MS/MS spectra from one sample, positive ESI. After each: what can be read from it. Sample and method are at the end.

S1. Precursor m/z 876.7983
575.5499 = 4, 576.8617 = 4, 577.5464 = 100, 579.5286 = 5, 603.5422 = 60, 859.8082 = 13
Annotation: Composition C55H106NO6+; not identified further. This scan alone may not settle the call. Retention 28.8 min.

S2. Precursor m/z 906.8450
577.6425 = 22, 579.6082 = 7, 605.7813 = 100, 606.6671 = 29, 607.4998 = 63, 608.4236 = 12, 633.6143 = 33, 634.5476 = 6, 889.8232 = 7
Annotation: Ion formula probably C57H112NO6+. Retention 28.9 min.

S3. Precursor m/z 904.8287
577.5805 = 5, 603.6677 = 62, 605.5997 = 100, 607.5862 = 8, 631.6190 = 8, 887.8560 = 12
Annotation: Ion formula probably C57H110NO6+. Retention 28.6 min.

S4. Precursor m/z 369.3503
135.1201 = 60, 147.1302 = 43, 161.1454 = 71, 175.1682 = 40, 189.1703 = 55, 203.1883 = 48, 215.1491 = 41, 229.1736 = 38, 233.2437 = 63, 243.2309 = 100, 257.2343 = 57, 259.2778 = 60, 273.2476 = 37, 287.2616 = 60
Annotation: Ion formula probably C27H45+. This scan alone may not settle the call. Much of the strong signal is not assigned to this ion. Retention 28.8 min.

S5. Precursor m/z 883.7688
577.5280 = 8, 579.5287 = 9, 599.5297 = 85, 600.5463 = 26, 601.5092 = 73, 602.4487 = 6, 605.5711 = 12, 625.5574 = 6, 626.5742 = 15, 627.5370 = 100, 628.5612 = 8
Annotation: Composition C55H104NaO6+; not identified further. This scan alone may not settle the call. Retention 28.7 min.

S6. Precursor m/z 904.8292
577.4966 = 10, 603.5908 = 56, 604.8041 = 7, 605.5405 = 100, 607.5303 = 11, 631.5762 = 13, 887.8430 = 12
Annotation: Ion formula probably C57H110NO6+. Retention 28.8 min.

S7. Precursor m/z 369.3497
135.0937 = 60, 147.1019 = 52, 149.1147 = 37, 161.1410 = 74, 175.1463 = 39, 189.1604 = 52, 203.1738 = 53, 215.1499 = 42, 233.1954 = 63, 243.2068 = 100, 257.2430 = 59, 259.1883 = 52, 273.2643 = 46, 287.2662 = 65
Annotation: Ion formula probably C27H45+. This scan alone may not settle the call. Much of the strong signal is not assigned to this ion. Retention 28.4 min.

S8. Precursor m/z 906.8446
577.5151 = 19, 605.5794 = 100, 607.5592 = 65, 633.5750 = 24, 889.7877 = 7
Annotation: Ion formula probably C57H112NO6+. Retention 29.1 min.

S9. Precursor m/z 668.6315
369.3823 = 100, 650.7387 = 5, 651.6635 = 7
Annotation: Composition C45H82NO2+; not identified further. This scan alone may not settle the call. Much of the strong signal is not assigned to this ion. Retention 28.9 min.

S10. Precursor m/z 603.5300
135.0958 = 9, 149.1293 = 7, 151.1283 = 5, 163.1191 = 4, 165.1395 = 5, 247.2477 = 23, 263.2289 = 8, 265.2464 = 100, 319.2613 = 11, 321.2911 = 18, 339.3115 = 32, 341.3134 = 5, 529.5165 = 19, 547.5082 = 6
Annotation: Composition C39H71O4+; not identified further. This scan alone may not settle the call. Retention 28.6 min.

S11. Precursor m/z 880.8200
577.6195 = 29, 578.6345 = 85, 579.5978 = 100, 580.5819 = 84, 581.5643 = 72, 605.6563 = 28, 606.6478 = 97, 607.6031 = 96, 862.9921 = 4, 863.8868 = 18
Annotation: Ion formula probably C55H108NO6+. What was isolated is the M+2 isotope of that ion. Retention 28.5 min.

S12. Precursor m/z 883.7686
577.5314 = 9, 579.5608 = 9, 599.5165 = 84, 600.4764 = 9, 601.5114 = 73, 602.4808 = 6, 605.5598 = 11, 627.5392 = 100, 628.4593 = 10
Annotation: Composition C55H104NaO6+; not identified further. This scan alone may not settle the call. Retention 28.6 min.

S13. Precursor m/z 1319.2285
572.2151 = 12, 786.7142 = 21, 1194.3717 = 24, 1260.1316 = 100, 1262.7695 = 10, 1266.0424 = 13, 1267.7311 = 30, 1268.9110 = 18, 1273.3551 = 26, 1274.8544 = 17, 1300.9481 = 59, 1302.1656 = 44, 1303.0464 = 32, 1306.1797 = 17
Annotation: Composition C90H160NO4+; not identified further. Another ion of the same compound would help confirm this. Much of the strong signal is not assigned to this ion. Retention 28.9 min.

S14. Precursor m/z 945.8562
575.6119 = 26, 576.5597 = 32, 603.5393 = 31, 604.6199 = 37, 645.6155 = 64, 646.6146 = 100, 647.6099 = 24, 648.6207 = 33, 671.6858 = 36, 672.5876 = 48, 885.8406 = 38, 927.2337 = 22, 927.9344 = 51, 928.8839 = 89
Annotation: Ion formula probably C59H113N2O6+. Another ion of the same compound would help confirm this. Retention 28.7 min.

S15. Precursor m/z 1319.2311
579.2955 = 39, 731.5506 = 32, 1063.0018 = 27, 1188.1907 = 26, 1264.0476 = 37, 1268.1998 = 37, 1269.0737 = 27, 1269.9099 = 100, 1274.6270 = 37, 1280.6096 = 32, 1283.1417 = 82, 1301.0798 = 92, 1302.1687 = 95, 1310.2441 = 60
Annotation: Composition C90H160NO4+; not identified further. Another ion of the same compound would help confirm this. Much of the strong signal is not assigned to this ion. Retention 28.9 min.

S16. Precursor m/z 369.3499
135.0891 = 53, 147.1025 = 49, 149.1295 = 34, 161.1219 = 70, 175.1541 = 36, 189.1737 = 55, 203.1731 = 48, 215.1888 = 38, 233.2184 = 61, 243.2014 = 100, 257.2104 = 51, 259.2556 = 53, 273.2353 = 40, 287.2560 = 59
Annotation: Composition C27H45+; not identified further. This scan alone may not settle the call. Much of the strong signal is not assigned to this ion. Retention 28.6 min.

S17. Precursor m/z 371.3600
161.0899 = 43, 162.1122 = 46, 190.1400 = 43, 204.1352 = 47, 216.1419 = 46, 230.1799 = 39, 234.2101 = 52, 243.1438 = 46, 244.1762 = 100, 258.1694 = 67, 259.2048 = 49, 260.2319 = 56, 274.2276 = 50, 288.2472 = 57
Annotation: Small ions: 162.1122 C7H16NO3+. Retention 29.0 min.

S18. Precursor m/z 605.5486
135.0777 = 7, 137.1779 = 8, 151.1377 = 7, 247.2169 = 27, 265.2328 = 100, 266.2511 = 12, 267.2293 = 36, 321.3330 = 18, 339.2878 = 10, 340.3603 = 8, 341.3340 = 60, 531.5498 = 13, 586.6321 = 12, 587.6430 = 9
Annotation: Ion formula probably C39H73O4+. Retention 28.7 min.

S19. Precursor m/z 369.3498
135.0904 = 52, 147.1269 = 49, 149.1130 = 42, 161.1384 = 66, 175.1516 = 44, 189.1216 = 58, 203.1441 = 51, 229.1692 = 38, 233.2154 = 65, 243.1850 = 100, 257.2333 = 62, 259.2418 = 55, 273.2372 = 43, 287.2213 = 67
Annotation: Ion formula probably C27H45+. This scan alone may not settle the call. Much of the strong signal is not assigned to this ion. Retention 28.9 min.

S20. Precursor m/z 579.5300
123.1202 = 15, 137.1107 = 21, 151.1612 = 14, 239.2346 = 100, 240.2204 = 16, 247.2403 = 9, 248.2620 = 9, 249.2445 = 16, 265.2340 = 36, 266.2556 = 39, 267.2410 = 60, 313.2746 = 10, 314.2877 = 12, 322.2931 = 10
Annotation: Composition C37H71O4+; not identified further. This scan alone may not settle the call. Retention 28.5 min.

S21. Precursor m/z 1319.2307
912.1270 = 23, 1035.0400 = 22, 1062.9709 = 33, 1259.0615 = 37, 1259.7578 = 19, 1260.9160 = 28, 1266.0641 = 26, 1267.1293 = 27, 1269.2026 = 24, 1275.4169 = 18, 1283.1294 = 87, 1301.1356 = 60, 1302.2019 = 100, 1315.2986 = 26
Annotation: Ion formula probably C90H160NO4+. Another ion of the same compound would help confirm this. Retention 29.0 min.

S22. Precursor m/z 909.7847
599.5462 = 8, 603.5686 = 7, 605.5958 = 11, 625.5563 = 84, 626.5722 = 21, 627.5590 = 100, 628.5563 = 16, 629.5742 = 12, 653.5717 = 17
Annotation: Composition C57H106NaO6+; not identified further. This scan alone may not settle the call. Retention 28.7 min.

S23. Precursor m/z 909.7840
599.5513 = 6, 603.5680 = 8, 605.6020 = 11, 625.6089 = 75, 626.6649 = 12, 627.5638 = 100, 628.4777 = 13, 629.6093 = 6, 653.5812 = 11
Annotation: Composition C57H106NaO6+; not identified further. This scan alone may not settle the call. Retention 28.5 min.

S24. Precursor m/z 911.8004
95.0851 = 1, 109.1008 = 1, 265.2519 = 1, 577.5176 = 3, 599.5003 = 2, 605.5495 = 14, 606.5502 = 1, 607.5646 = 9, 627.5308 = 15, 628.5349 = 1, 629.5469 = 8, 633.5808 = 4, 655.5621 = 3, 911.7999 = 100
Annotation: Ion C57H108NaO6+, likely [M+Na]+ of C57H108O6; structure open. Likely class: Glycerolipids. (p = 0.87). Retention 29.1 min.
Assigned peaks: 95.0851: C7H11+ | 109.1008: C8H13+ | 265.2519: C18H33O+ | 599.5003: C37H68NaO4+ | 605.5495: C39H73O4+ | 627.5308: C39H72NaO4+ | 633.5808: C41H77O4+ | 655.5621: C41H76NaO4+ | 911.7999: C57H108NaO6+ (precursor)

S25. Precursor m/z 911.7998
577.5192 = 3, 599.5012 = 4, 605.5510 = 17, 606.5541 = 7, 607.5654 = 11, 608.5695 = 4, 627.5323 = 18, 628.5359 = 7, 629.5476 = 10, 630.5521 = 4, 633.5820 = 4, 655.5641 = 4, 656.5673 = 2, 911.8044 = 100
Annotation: Ion C57H108NaO6+, likely [M+Na]+ of C57H108O6; structure open. Likely class: Glycerolipids. (p = 0.87). Retention 28.9 min.
Assigned peaks: 577.5192: C37H69O4+ | 599.5012: C37H68NaO4+ | 605.5510: C39H73O4+ | 607.5654: C39H75O4+ | 627.5323: C39H72NaO4+ | 633.5820: C41H77O4+ | 655.5641: C41H76NaO4+ | 911.8044: C57H108NaO6+ (precursor)

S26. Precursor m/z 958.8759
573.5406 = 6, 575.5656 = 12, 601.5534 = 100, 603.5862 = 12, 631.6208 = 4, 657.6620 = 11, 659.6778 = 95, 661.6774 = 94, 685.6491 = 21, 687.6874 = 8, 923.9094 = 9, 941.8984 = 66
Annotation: Ion C61H116NO6+, likely [M+NH4]+ of C61H112O6; structure open. Retention 29.0 min.

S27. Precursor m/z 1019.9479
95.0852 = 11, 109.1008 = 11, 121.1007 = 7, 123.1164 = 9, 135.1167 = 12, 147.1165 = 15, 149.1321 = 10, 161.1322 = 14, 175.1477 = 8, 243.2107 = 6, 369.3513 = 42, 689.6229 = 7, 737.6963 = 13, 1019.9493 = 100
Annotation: Ion C72H123O2+, likely [M+H]+ of C72H122O2; structure open. This scan alone may not settle the call. (p = 0.71). Retention 28.9 min.
Structure candidates for C72H122O2 [M+H]+, most likely first: CC(C)CCCC(C)C1CCC2C3CC=C4CC(CCCCCCCCC=CCCCCCCCC(=O)OC5CCC6(C)C(=CCC7C6CCC6(C)C(C(C)CCCC(C)C)CCC76)C5)CCC4(C)C3CCC12C: 25% | other: 75%
Assigned peaks: 95.0852: C7H11+ | 109.1008: C8H13+ | 121.1007: C9H13+ | 123.1164: C9H15+ | 135.1167: C10H15+ | 147.1165: C11H15+ | 149.1321: C11H17+ | 161.1322: C12H17+ | 175.1477: C13H19+ | 243.2107: C18H27+ | 369.3513: C27H45+ | 689.6229: C48H81O2+ | 737.6963: C54H89+ | 1019.9493: C72H123O2+ (precursor)

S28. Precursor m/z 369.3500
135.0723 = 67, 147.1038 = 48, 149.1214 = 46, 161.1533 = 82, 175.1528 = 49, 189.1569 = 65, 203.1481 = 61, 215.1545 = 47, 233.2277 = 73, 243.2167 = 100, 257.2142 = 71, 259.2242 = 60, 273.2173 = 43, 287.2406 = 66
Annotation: Ion formula probably C27H45+. This scan alone may not settle the call. Much of the strong signal is not assigned to this ion. Retention 29.1 min.

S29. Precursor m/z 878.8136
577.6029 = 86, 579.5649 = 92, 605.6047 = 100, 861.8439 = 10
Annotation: Ion formula probably C55H108NO6+. This scan alone may not settle the call. Retention 28.6 min.

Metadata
Sample origin: Homo sapiens
Mass spectrometer: LTQ Velos ETD
Study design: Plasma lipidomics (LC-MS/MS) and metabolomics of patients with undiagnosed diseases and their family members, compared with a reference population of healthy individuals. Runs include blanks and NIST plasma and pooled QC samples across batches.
Method: LC-MS/MS lipidomics, positive mode
Material: blood plasma
Clinical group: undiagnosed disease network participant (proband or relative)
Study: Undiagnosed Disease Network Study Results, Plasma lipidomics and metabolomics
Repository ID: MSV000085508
